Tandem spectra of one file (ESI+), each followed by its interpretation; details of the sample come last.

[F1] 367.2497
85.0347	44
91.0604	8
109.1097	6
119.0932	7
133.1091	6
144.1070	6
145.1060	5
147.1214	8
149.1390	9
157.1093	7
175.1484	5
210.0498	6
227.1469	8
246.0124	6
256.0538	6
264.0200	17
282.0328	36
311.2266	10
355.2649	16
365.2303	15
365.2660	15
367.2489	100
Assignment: Ion formula probably C21H35O5+. A better scan would help confirm this. Some main peaks are unassigned, so the spectrum may be mixed. Retention time: 5.9 min.

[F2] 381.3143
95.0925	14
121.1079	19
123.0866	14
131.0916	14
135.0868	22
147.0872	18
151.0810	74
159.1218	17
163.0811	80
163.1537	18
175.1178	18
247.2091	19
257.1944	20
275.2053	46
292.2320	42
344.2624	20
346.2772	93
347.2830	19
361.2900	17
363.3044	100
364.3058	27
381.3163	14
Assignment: Ion formula probably C22H41N2O3+. Some main peaks are unassigned, so the spectrum may be mixed. Retention time: 5.3 min.

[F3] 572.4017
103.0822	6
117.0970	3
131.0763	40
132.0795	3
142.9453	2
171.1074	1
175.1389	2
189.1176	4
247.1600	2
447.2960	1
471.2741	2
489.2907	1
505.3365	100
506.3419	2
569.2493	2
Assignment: C27H58NO11+; most likely C27H54O11 as [M+NH4]+. No structure assigned. Class: Organooxygen compounds. A better scan would help confirm this. Retention time: 5.5 min.
Structure candidates for C27H54O11 [M+NH4]+, most likely first: 0.19 CC(O)COC(C)COC(C)COC(C)COC(C)COC(C)COC(C)COC(C)COC(C)C(=O)O (in silico) | 0.06 CC(O)COC(C)COC(C)COC(C)C(=O)OC(C)COC(C)COC(C)COC(C)COC(C)CO | 0.03 CC(O)COC(C)COC(C)COC(C)COC(C)COC(C)COC(C)COC(C)COCCC(=O)O | 0.72 not listed
Peaks: 505.3365 = C26H49O9+ (loss of CH9NO2)

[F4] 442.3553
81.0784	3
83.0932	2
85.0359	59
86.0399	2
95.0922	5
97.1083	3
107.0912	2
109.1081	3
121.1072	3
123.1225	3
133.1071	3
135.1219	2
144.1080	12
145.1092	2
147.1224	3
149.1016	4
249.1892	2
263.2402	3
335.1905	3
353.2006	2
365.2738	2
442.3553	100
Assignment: Ion formula probably C25H48NO5+. Retention time: 5.6 min.

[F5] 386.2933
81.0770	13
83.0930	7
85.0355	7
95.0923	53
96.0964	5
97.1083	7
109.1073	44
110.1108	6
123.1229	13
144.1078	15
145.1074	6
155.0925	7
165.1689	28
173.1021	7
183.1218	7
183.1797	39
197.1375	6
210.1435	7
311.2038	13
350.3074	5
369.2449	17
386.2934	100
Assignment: Ion formula probably C21H40NO5+. A better scan would help confirm this. Some main peaks are unassigned, so the spectrum may be mixed. Retention time: 5.5 min.

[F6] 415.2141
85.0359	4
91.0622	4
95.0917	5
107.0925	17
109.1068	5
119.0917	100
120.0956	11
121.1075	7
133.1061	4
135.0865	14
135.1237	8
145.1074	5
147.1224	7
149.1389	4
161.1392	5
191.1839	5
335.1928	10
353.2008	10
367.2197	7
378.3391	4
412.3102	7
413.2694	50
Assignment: Ion formula probably C24H31O6+. Retention time: 5.8 min.

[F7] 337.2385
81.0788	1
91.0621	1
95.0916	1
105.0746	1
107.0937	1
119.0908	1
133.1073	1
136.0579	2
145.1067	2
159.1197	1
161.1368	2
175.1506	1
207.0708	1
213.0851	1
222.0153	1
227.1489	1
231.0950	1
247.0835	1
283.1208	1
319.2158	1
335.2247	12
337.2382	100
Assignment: Ion formula probably C20H33O4+. A better scan would help confirm this. Retention time: 5.7 min.

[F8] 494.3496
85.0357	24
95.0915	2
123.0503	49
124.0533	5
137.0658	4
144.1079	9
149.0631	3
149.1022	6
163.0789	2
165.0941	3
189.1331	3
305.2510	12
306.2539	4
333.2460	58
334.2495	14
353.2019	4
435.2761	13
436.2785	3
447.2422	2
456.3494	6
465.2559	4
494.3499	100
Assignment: Ion formula probably C28H48NO6+. A better scan would help confirm this. Retention time: 5.7 min.

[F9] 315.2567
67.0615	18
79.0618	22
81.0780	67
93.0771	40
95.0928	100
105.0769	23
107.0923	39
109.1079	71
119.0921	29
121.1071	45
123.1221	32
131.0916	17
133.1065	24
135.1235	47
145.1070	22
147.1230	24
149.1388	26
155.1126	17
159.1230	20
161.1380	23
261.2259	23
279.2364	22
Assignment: C18H35O4+; most likely C18H34O4 as [M+H]+. No structure assigned. Some main peaks are unassigned, so the spectrum may be mixed. Retention time: 5.7 min.

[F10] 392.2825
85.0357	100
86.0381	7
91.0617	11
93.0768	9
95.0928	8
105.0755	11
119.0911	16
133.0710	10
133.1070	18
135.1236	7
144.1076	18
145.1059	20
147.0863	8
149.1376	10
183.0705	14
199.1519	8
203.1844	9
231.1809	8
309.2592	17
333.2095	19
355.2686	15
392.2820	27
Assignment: Ion formula probably C23H38NO4+. A better scan would help confirm this. Retention time: 5.9 min.

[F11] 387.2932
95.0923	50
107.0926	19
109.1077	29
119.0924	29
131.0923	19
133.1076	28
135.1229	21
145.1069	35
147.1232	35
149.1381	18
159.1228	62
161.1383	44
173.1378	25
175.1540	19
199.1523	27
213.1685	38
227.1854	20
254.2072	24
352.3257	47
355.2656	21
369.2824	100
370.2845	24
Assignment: Ion formula probably C25H39O3+. Some main peaks are unassigned, so the spectrum may be mixed. Retention time: 5.6 min.

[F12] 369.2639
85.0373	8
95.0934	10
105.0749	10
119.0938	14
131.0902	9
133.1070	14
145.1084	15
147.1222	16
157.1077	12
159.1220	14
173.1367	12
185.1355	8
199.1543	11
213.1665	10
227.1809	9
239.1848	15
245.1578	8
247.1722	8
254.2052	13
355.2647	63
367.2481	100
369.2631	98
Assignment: Ion formula probably C21H37O5+. A better scan would help confirm this. Retention time: 5.5 min.

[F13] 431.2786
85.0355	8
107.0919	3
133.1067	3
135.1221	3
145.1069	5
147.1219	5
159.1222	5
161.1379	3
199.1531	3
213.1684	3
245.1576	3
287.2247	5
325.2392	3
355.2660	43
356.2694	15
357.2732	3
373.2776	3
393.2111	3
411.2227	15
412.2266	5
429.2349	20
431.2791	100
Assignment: cholic acid, CC(CCC(=O)O)C1CCC2C3C(O)CC4CC(O)CCC4(C)C3CC(O)C12C or a close isomer (C24H40O5, [M+Na]+). Retention time: 5.4 min.

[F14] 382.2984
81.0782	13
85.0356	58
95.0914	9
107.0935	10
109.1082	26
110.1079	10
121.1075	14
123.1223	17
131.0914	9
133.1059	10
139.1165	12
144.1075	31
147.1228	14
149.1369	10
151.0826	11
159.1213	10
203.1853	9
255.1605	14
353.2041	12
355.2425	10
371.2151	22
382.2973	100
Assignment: Ion formula probably C22H40NO4+. A better scan would help confirm this. Retention time: 5.7 min.

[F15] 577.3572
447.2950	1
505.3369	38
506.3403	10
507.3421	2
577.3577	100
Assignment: C27H54NaO11+; most likely C27H54O11 as [M+Na]+. No structure assigned. Class: Organooxygen compounds. Another ion of the same compound would help confirm this. Retention time: 5.4 min.

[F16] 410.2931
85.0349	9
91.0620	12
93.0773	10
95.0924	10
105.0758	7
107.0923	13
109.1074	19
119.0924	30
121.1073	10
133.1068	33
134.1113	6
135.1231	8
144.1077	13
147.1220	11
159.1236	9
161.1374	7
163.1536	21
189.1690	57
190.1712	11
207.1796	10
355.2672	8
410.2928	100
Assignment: Ion formula probably C23H40NO5+. A better scan would help confirm this. Retention time: 5.6 min.

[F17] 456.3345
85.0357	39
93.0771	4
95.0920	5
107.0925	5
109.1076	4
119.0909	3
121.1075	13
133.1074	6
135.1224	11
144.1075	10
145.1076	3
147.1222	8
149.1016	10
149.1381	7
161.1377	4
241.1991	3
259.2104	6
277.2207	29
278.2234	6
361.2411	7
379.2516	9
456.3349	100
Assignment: Ion formula probably C25H46NO6+. Retention time: 5.5 min.

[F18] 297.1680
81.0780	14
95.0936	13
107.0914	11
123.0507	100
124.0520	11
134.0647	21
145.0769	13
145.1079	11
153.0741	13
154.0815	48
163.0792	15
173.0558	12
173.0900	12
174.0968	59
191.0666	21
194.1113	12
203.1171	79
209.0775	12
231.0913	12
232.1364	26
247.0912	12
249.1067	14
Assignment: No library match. No confident formula. Small ions: 145.1079 C5H13N4O+. Retention time: 5.5 min.

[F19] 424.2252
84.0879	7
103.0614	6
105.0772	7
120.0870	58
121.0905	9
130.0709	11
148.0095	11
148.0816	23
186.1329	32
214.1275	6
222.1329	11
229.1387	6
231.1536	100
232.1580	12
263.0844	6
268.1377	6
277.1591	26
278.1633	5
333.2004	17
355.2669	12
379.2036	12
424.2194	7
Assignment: Ion formula C24H30N3O4+; adduct and structure open. A better scan would help confirm this. Some main peaks are unassigned, so the spectrum may be mixed. Retention time: 5.6 min.

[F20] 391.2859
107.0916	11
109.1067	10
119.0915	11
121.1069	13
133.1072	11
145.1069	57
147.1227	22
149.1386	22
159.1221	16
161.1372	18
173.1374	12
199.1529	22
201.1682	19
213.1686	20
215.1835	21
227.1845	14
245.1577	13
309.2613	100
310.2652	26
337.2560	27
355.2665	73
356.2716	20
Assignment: Ion formula C24H39O4+; adduct and structure open. A better scan would help confirm this. Some main peaks are unassigned, so the spectrum may be mixed. Retention time: 5.7 min.

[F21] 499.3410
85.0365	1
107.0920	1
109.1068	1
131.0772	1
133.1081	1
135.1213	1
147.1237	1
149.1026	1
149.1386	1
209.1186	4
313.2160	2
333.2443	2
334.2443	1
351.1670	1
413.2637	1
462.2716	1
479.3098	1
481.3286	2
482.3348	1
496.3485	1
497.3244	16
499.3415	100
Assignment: Ion formula probably C29H48NaO5+. A better scan would help confirm this. Retention time: 5.5 min.

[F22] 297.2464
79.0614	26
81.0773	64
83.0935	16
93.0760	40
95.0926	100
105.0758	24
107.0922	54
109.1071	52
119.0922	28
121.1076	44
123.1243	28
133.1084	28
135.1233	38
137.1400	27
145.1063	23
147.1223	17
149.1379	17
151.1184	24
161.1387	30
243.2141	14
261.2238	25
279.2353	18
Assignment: Ion formula probably C18H33O3+. Some main peaks are unassigned, so the spectrum may be mixed. Retention time: 5.7 min.

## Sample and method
Organism or sample type: Mus musculus
MS platform: impact
Study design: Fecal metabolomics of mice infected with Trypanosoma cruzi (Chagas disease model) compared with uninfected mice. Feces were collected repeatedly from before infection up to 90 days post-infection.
Material: feces
Extract: 50% methanol
Health: Chagas disease (infected)
Latitude and longitude as deposited: 32.84 N, 117.26 W
Infection phase: post
Time: day 21 post-infection
Treatment: Trypanosoma cruzi infection (CL+Luc)
Method: LC-MS C18 positive ESI, maXis Impact
